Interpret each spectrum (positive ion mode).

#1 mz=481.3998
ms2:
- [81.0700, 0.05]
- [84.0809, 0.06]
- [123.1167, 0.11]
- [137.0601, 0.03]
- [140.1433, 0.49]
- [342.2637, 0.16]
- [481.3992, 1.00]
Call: Likely Bis(2,2,6,6-tetramethyl-4-piperidyl)sebacate, CC1(C)CC(OC(=O)CCCCCCCCC(=O)OC2CC(C)(C)NC(C)(C)C2)CC(C)(C)N1 (C28H52N2O4, [M+H]+). tR 3.8 min.
Chance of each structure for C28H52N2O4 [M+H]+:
- Bis(2,2,6,6-tetramethyl-4-piperidyl)sebacate, CC1(C)CC(OC(=O)CCCCCCCCC(=O)OC2CC(C)(C)NC(C)(C)C2)CC(C)(C)N1 (0.80)
- not listed (0.20)
Assigned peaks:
- 81.0700 = C6H9+
- 84.0809 = C5H10N+ tetrahydropyridinium (piperidine type)
- 123.1167 = C9H15+
- 137.0601 = C8H9O2+
- 140.1433 = C9H18N+ (piece *C1CC(C)(C)NC(C)(C)C1)
- 342.2637 = C19H36NO4+ (piece *OC(=O)CCCCCCCCC(=O)OC1CC(C)(C)NC(C)(C)C1)
- 481.3992 = C28H53N2O4+ precursor

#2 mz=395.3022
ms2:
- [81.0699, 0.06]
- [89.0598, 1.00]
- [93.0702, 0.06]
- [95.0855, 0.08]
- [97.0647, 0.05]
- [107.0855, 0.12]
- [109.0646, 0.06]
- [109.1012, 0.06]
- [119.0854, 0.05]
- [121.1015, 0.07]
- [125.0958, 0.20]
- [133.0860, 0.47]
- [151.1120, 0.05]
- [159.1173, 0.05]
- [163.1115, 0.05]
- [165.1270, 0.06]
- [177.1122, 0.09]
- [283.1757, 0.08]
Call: Small ions: 165.1270 C11H17O+, 151.1120 C10H15O+, 133.0860 C6H13O3+, 125.0958 C8H13O+, 121.1015 C9H13+, 119.0854 C9H11+, 109.1012 C8H13+, 109.0646 C7H9O+, 107.0855 C8H11+, 95.0855 C7H11+, 93.0702 C7H9+, 89.0598 C4H9O2+, 81.0699 C6H9+. Often a marker: 133.0860 (polyethylene glycol unit), 89.0598 (polyethylene glycol unit); isomers are possible. Formula: undetermined. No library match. tR 5.2 min.

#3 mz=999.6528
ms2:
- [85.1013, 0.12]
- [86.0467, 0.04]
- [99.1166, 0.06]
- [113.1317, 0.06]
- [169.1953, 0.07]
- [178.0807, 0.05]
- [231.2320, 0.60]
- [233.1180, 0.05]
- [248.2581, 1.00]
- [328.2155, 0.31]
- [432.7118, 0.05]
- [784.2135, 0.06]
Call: Small ions: 169.1953 C12H25+, 99.1166 C7H15+, 85.1013 C6H13+. Formula: undetermined. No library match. tR 5.4 min.

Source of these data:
Species named by the depositors: Homo sapiens
Instrument: Q Exactive
Preparation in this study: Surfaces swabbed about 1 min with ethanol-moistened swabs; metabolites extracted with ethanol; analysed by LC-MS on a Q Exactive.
Material: surface swab
Setting: house
Extract: ethanol
Data set: Homechem LCMS data
